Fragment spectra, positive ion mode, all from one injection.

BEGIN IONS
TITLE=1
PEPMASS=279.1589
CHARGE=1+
95.0853 8 C7H11+
109.1009 6 C8H13+
123.1171 5 C9H15+
131.0862 3
140.9497 2
148.1388 2
149.0233 100 C8H5O3+
162.0346 3
173.1306 3
187.9650 2
196.9246 3
220.9708 4
252.9299 3
261.2205 5
273.8613 2
END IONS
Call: Tentatively Dibutyl phthalate, CCCCOC(=O)c1ccccc1C(=O)OCCCC or a related isomer (C16H22O4, [M+H]+). Observed at 201 s.
Ranked candidates for C16H22O4 [M+H]+: Dibutyl phthalate, CCCCOC(=O)c1ccccc1C(=O)OCCCC, p=51%; Diisobutyl phthalate, CC(C)COC(=O)c1ccccc1C(=O)OCC(C)C, p=7%; MEHP, CCCCC(CC)COC(=O)c1ccccc1C(=O)O, p=5%; not listed, p=37%

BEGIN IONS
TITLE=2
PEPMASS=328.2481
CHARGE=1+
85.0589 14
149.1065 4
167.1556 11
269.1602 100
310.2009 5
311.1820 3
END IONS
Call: Ion formula C18H34NO4+; adduct and structure open. This scan alone may not settle the call. Observed at 203 s.

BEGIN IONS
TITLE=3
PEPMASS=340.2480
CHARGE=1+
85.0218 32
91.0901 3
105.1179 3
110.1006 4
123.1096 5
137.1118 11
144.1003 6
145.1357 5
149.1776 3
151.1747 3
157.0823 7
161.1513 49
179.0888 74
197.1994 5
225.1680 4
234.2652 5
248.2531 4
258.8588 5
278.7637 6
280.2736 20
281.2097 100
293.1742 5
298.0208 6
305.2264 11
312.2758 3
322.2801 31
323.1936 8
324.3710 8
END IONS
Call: Best ion formula, uncertain: C19H34NO4+. Some main peaks are unassigned, so the spectrum may be mixed. Observed at 206 s.

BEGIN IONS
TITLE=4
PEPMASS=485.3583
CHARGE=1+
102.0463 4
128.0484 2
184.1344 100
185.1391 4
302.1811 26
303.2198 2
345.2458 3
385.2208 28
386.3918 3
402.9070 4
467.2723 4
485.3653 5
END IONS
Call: Best ion formula, uncertain: C26H49N2O6+. This scan alone may not settle the call. Observed at 208 s.

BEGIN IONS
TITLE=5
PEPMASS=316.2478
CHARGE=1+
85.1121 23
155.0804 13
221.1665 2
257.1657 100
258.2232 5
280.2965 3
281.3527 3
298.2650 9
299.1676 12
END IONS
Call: Best ion formula, uncertain: C17H34NO4+. This scan alone may not settle the call. Some main peaks are unassigned, so the spectrum may be mixed. Observed at 218 s.

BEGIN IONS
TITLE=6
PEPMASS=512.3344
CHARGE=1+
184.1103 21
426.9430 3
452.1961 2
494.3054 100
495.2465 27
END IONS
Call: Ion formula C24H51NO8P+; adduct and structure open. This scan alone may not settle the call. Some main peaks are unassigned, so the spectrum may be mixed. Observed at 229 s.

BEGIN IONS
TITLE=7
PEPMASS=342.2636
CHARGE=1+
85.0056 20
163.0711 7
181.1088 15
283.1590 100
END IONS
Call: Best ion formula, uncertain: C19H36NO4+. This scan alone may not settle the call. Some main peaks are unassigned, so the spectrum may be mixed. Observed at 234 s.

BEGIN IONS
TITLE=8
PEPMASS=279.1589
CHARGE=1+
95.0851 11 C7H11+
109.1008 8 C8H13+
121.1015 3
123.1170 5 C9H15+
137.1327 3
144.0396 3
149.0233 100 C8H5O3+
158.9036 4
161.1331 3
172.1629 2
173.1315 3
196.9270 4
220.9712 6
261.2205 7
262.1799 4
END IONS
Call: Tentatively Dibutyl phthalate, CCCCOC(=O)c1ccccc1C(=O)OCCCC or a related isomer (C16H22O4, [M+H]+). Likely class: Benzene and substituted derivatives. Observed at 234 s.
Ranked candidates for C16H22O4 [M+H]+: Dibutyl phthalate, CCCCOC(=O)c1ccccc1C(=O)OCCCC, p=50%; Diisobutyl phthalate, CC(C)COC(=O)c1ccccc1C(=O)OCC(C)C, p=7%; MEHP, CCCCC(CC)COC(=O)c1ccccc1C(=O)O, p=5%; not listed, p=38%

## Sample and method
Species: Homo sapiens
Mass spectrometer: LTQ Velos ETD
Material: blood plasma
Method: LC-MS/MS lipidomics positive mode
Clinical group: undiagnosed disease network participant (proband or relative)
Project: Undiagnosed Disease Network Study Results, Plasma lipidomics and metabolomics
